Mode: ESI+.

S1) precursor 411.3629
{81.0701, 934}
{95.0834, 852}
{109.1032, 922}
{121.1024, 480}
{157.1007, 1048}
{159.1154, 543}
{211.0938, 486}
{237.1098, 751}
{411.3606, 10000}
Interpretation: Composition C29H47O+; not identified further. This scan alone may not settle the call. Retention 10.7 min.

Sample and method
Source: Homo sapiens
Instrument: maXis
Study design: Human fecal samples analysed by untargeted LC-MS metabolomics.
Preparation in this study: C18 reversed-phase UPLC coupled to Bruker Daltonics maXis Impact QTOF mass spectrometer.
This injection: method: C18 reversed-phase UPLC, Bruker maXis Impact QTOF; material: feces
Dataset: ONR - Human- QTOF
Keywords: human, fecal
Accession: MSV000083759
